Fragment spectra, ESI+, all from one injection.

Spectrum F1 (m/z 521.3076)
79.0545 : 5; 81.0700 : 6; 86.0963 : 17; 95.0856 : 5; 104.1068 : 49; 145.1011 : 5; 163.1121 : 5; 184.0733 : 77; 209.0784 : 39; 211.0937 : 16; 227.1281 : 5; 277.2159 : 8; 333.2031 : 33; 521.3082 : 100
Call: Fragments with one fitting formula: 163.1121 C11H15O+, 145.1011 C11H13+, 104.1068 C5H14NO+, 95.0856 C7H11+, 86.0963 C5H12N+, 81.0700 C6H9+, 79.0545 C6H7+. Often a marker: 104.1068 (choline); isomers are possible. tR 317 s.

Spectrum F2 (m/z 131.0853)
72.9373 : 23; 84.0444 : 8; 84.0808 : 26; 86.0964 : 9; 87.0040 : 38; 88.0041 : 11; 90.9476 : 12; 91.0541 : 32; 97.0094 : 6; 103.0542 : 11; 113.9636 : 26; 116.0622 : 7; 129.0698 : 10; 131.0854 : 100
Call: Mass differences fit C2H4 to 103.0542. Fragments with one fitting formula: 129.0698 C10H9+, 103.0542 C8H7+, 91.0541 C7H7+. Often a marker: 91.0541 (benzyl or tropylium); isomers are possible. tR 318 s.

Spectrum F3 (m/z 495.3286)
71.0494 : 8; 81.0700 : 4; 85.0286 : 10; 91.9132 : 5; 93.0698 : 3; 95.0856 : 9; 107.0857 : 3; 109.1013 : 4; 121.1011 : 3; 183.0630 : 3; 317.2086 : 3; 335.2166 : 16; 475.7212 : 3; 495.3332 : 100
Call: Fragments with one fitting formula: 121.1011 C9H13+, 109.1013 C8H13+, 107.0857 C8H11+, 95.0856 C7H11+, 93.0698 C7H9+, 85.0286 C4H5O2+, 81.0700 C6H9+, 71.0494 C4H7O+. tR 319 s.

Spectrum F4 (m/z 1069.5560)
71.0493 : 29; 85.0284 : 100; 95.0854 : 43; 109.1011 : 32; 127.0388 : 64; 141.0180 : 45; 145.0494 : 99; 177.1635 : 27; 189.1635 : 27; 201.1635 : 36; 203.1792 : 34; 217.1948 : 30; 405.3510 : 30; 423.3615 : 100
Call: [M+H]+ of C54H84O21; probably Soyasaponin bg, CC1=C(O)C(=O)CC(OC2CC(C)(C)CC3C4=CCC5C6(C)CCC(OC7OC(C(=O)O)C(O)C(O)C7OC7OC(CO)C(O)C(O)C7OC7OC(C)C(O)C(O)C7O)C(C)(CO)C6CCC5(C)C4(C)CCC23C)O1 or a near isomer. Estimated probability 0.89. tR 319 s.
Assigned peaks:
71.0493 = C4H7O+
85.0284 = C4H5O2+
95.0854 = C7H11+
109.1011 = C8H13+
127.0388 = C6H7O3+
141.0180 = C6H5O4+
145.0494 = C6H9O4+
177.1635 = C13H21+
189.1635 = C14H21+
201.1635 = C15H21+
203.1792 = C15H23+
217.1948 = C16H25+
405.3510 = C30H45+
423.3615 = C30H47O+
Ranked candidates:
Soyasaponin bg, CC1=C(O)C(=O)CC(OC2CC(C)(C)CC3C4=CCC5C6(C)CCC(OC7OC(C(=O)O)C(O)C(O)C7OC7OC(CO)C(O)C(O)C7OC7OC(C)C(O)C(O)C7O)C(C)(CO)C6CCC5(C)C4(C)CCC23C)O1 as [M+H]+, p=21%
Primulic acid, CC1OC(OC2C(OC3CCC4(C)C(CCC5(C)C4CC=C4C6CC(C)(C)CCC6(CO)C(O)CC45C)C3(C)C)OC(C(=O)O)C(OC3OC(COC4OC(CO)C(O)C(O)C4O)C(O)C(O)C3O)C2O)C(O)C(O)C1O as [M+H-2H2O]+, p=3%
other, p=76%

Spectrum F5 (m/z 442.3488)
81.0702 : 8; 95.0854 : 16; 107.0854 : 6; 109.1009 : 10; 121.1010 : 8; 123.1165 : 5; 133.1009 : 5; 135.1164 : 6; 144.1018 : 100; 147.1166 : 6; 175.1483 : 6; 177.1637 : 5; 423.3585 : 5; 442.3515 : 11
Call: Fragments with one fitting formula: 147.1166 C11H15+, 144.1018 C7H14NO2+, 135.1164 C10H15+, 121.1010 C9H13+, 109.1009 C8H13+, 107.0854 C8H11+, 95.0854 C7H11+, 81.0702 C6H9+. tR 321 s.

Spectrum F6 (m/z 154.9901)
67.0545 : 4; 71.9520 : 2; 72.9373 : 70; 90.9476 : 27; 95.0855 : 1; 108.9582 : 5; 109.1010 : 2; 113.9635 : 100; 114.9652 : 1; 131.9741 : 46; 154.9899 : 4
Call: Likely inorganic or metal-containing ion. Estimated probability 0.80. tR 324 s.

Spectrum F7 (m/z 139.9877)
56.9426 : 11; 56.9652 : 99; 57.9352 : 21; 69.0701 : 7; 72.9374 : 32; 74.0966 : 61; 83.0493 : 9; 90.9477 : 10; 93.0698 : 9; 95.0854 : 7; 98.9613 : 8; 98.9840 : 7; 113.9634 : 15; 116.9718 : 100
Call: Likely inorganic or metal-containing ion. A better scan would help confirm this. Estimated probability 0.78. tR 324 s.

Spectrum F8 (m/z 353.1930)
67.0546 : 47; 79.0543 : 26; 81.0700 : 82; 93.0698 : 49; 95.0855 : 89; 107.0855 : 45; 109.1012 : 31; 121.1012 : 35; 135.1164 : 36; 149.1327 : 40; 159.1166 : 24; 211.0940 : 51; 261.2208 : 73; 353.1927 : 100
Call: Best ion formula, uncertain: C17H30NaO6+. This spectrum alone may not be enough to confirm it. Estimated probability 0.65. tR 325 s.
Assigned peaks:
67.0546 = C5H7+
79.0543 = C6H7+
81.0700 = C6H9+
93.0698 = C7H9+
95.0855 = C7H11+
107.0855 = C8H11+
109.1012 = C8H13+
121.1012 = C9H13+
135.1164 = C10H15+
149.1327 = C11H17+
159.1166 = C12H15+
211.0940 = C9H16NaO4+
353.1927 = C17H30NaO6+ (precursor)

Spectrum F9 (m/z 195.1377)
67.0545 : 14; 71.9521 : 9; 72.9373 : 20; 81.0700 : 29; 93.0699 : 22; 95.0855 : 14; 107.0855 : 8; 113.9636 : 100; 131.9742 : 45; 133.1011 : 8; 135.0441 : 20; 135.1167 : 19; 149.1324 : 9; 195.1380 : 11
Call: Likely formula C12H18O2 ([M+H]+, ion C12H19O2+). Some main peaks are unassigned, so the spectrum may be mixed. tR 325 s.

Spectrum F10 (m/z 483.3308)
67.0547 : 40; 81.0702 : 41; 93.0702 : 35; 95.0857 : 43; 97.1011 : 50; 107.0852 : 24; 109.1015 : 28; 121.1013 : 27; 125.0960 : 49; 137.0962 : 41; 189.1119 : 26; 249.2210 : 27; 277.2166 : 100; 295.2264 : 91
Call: Best ion formula, uncertain: C27H47O7+. This ion alone may not settle the call. Estimated probability 0.71. tR 326 s.
Assigned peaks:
67.0547 = C5H7+
81.0702 = C6H9+
93.0702 = C7H9+
95.0857 = C7H11+
97.1011 = C7H13+
107.0852 = C8H11+
109.1015 = C8H13+
121.1013 = C9H13+
125.0960 = C8H13O+
137.0962 = C9H13O+
189.1119 = C9H17O4+
249.2210 = C17H29O+
277.2166 = C18H29O2+
295.2264 = C18H31O3+

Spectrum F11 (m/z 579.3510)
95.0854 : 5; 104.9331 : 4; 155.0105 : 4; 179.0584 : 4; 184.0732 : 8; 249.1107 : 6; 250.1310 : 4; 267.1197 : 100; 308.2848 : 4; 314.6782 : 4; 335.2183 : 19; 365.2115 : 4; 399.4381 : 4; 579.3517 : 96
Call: Best ion formula, uncertain: C32H51O9+. A better scan would help confirm this. Some main peaks are unassigned, so the spectrum may be mixed. tR 327 s.

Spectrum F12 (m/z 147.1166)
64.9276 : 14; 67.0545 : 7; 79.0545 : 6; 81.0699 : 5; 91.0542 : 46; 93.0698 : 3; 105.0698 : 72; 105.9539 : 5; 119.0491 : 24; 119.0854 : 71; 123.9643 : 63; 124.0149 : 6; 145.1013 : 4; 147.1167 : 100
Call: Best ion formula, uncertain: C11H15+. Estimated probability 0.89. tR 328 s.
Assigned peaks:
67.0545 = C5H7+
79.0545 = C6H7+
81.0699 = C6H9+
91.0542 = C7H7+
93.0698 = C7H9+
105.0698 = C8H9+
119.0854 = C9H11+
147.1167 = C11H15+ (precursor)

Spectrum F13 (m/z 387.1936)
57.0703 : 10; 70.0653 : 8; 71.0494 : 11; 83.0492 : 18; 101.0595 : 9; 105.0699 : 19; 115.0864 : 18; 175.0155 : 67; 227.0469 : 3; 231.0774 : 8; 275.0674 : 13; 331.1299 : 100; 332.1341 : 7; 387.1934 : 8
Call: Best ion formula, uncertain: C21H27N2O5+. Estimated probability 0.75. tR 328 s.
Assigned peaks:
57.0703 = C4H9+
70.0653 = C4H8N+
71.0494 = C4H7O+
83.0492 = C5H7O+
101.0595 = C5H9O2+
105.0699 = C8H9+
115.0864 = C5H11N2O+
331.1299 = C17H19N2O5+
387.1934 = C21H27N2O5+ (precursor)

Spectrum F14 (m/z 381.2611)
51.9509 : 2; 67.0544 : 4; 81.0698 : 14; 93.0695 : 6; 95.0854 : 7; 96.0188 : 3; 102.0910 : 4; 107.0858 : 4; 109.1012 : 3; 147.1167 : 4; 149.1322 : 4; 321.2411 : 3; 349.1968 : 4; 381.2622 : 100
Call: Mass differences fit C2H4O2 to 321.2411. Fragments with one fitting formula: 149.1322 C11H17+, 147.1167 C11H15+, 109.1012 C8H13+, 107.0858 C8H11+, 102.0910 C5H12NO+, 96.0188 C3H2N3O+, 95.0854 C7H11+, 93.0695 C7H9+, 81.0698 C6H9+, 67.0544 C5H7+. tR 329 s.

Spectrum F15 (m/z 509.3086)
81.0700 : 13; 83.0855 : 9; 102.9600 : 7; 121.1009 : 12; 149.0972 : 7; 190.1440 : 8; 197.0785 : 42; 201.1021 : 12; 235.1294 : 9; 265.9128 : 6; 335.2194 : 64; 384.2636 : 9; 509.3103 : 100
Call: Fragments with one fitting formula: 121.1009 C9H13+, 83.0855 C6H11+, 81.0700 C6H9+. tR 330 s.

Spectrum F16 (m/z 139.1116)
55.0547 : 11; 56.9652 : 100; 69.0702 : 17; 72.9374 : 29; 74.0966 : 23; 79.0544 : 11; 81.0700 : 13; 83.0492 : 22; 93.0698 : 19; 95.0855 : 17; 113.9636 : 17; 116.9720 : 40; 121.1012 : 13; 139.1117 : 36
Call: Likely formula C9H14O ([M+H]+, ion C9H15O+). Some main peaks are unassigned, so the spectrum may be mixed. tR 332 s.

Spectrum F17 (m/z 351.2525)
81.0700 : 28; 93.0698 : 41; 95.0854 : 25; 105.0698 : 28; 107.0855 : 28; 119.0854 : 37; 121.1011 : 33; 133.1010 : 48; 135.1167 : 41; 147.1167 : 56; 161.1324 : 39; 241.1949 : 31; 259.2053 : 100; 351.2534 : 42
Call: Likely formula C21H34O4 ([M+H]+, ion C21H35O4+). Estimated probability 0.93. tR 333 s.
Assigned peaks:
81.0700 = C6H9+
93.0698 = C7H9+
95.0854 = C7H11+
105.0698 = C8H9+
107.0855 = C8H11+
119.0854 = C9H11+
121.1011 = C9H13+
133.1010 = C10H13+
135.1167 = C10H15+
147.1167 = C11H15+
161.1324 = C12H17+
241.1949 = C18H25+
259.2053 = C18H27O+
351.2534 = C21H35O4+ (precursor)

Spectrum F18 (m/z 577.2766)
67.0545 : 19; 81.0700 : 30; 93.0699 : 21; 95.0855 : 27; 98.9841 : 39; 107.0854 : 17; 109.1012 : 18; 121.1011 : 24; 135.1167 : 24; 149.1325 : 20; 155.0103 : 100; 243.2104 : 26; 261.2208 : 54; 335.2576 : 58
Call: Best ion formula, uncertain: C27H46O11P+. Estimated probability 0.78. tR 333 s.
Assigned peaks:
67.0545 = C5H7+
81.0700 = C6H9+
93.0699 = C7H9+
95.0855 = C7H11+
98.9841 = H4O4P+
107.0854 = C8H11+
109.1012 = C8H13+
121.1011 = C9H13+
135.1167 = C10H15+
149.1325 = C11H17+
155.0103 = C3H8O5P+
243.2104 = C18H27+
261.2208 = C18H29O+
335.2576 = C21H35O3+

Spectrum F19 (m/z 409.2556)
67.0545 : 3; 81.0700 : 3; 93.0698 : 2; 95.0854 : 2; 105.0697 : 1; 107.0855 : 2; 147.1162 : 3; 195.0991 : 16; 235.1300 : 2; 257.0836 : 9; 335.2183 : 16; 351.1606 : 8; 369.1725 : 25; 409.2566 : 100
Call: Likely formula C21H38O6 ([M+Na]+, ion C21H38NaO6+). tR 333 s.

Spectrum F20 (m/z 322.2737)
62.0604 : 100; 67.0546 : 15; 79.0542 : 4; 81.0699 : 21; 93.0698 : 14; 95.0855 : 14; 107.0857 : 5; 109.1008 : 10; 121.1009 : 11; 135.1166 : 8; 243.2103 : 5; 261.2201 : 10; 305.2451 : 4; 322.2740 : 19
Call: A weak lead: NAE 18:3, C20H35NO2, [M+H]+. Estimated probability 0.96. tR 334 s.
Assigned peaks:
62.0604 = C2H8NO+
67.0546 = C5H7+
79.0542 = C6H7+
81.0699 = C6H9+
93.0698 = C7H9+
95.0855 = C7H11+
107.0857 = C8H11+
109.1008 = C8H13+
121.1009 = C9H13+
135.1166 = C10H15+
243.2103 = C18H27+
261.2201 = C18H29O+
322.2740 = C20H36NO2+ (precursor)

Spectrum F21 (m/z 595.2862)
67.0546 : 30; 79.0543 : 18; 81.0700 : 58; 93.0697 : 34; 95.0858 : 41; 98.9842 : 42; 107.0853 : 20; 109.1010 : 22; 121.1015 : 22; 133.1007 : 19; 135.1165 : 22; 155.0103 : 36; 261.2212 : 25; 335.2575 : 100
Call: A weak lead: LPI 18:3, C27H47O12P, [M+H]+. Estimated probability 0.62. tR 334 s.
Assigned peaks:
67.0546 = C5H7+
79.0543 = C6H7+
81.0700 = C6H9+
93.0697 = C7H9+
95.0858 = C7H11+
98.9842 = H4O4P+
107.0853 = C8H11+
109.1010 = C8H13+
121.1015 = C9H13+
133.1007 = C10H13+
135.1165 = C10H15+
155.0103 = C3H8O5P+
261.2212 = C18H29O+
335.2575 = C21H35O3+

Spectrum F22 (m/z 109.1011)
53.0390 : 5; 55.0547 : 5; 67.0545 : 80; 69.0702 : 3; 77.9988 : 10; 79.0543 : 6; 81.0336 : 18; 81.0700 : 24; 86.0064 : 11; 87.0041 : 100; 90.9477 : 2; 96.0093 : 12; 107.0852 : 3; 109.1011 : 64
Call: Composition C8H13+; not identified further. tR 335 s.

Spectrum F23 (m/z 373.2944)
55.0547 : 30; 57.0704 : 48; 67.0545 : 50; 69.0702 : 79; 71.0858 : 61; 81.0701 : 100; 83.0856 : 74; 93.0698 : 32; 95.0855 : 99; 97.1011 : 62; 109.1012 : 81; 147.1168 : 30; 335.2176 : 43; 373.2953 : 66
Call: A weak lead: MG 18:1;O, C21H40O5, [M+H]+. Estimated probability 0.56. tR 337 s.
Assigned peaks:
55.0547 = C4H7+
57.0704 = C4H9+
67.0545 = C5H7+
69.0702 = C5H9+
71.0858 = C5H11+
81.0701 = C6H9+
83.0856 = C6H11+
93.0698 = C7H9+
95.0855 = C7H11+
97.1011 = C7H13+
109.1012 = C8H13+
147.1168 = C11H15+
373.2953 = C21H41O5+ (precursor)

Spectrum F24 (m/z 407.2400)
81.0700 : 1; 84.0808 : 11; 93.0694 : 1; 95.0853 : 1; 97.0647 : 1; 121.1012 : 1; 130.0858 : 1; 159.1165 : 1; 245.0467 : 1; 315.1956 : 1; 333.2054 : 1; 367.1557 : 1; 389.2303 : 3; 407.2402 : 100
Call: Mass differences fit H2O to 389.2303. Fragments with one fitting formula: 159.1165 C12H15+, 121.1012 C9H13+, 97.0647 C6H9O+, 95.0853 C7H11+, 93.0694 C7H9+, 84.0808 C5H10N+, 81.0700 C6H9+. Often a marker: 84.0808 (lysine or pipecolate immonium); isomers are possible. tR 337 s.

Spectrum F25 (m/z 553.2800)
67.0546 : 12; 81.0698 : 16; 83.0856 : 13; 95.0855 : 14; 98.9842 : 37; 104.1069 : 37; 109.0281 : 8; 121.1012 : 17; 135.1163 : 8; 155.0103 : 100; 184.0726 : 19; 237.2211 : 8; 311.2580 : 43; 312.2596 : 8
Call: A weak lead: LPI 16:1, C25H47O12P, [M+H-H2O]+. Estimated probability 0.66. tR 339 s.
Assigned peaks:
67.0546 = C5H7+
81.0698 = C6H9+
83.0856 = C6H11+
95.0855 = C7H11+
98.9842 = H4O4P+
109.0281 = C6H5O2+
121.1012 = C9H13+
135.1163 = C10H15+
155.0103 = C3H8O5P+
184.0726 = C9H12O4+•
237.2211 = C16H29O+
311.2580 = C19H35O3+

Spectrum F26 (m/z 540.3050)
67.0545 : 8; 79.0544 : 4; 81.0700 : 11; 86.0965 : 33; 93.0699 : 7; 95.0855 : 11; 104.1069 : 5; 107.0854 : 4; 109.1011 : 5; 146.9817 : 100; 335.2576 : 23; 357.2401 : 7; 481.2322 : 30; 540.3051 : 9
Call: A weak lead: LPC 18:3, C26H48NO7P, [M+Na]+. Estimated probability 0.64. tR 339 s.
Assigned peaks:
67.0545 = C5H7+
79.0544 = C6H7+
81.0700 = C6H9+
86.0965 = C5H12N+
93.0699 = C7H9+
95.0855 = C7H11+
104.1069 = C5H14NO+
107.0854 = C8H11+
109.1011 = C8H13+
146.9817 = C2H5NaO4P+
335.2576 = C21H35O3+
481.2322 = C23H39NaO7P+
540.3051 = C26H48NNaO7P+ (precursor)

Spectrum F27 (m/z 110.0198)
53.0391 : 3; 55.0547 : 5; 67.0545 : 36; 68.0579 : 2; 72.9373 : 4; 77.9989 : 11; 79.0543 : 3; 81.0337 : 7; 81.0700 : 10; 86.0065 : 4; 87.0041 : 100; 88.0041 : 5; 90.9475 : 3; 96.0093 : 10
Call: Not annotated. tR 339 s.

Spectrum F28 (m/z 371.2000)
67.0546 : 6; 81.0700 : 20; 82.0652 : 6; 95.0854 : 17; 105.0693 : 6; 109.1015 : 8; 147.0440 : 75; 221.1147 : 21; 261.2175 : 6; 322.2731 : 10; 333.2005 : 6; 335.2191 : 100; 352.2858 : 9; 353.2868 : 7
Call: Fragments with one fitting formula: 109.1015 C8H13+, 105.0693 C8H9+, 95.0854 C7H11+, 82.0652 C5H8N+, 81.0700 C6H9+, 67.0546 C5H7+. tR 344 s.

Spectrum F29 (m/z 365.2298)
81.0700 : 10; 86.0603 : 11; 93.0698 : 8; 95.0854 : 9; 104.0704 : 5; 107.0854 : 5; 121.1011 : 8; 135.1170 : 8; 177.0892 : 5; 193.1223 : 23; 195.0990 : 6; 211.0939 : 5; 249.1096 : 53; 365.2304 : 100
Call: Fragments with one fitting formula: 135.1170 C10H15+, 121.1011 C9H13+, 107.0854 C8H11+, 104.0704 C4H10NO2+, 95.0854 C7H11+, 93.0698 C7H9+, 86.0603 C4H8NO+, 81.0700 C6H9+. tR 347 s.

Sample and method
Source given for the study: C57BL/6N
Instrument: Q Exactive
Run details: latitude and longitude as deposited: 42.06 N, 87.67 W; time: post stress; material: control food; extract: methanol-water (1:1); method: C18 reverse phase, positive mode, Q Exactive
Data set: ONR Primary - Stool
Keywords: sleep, GNPS, ONR, Stool, Metabolomics
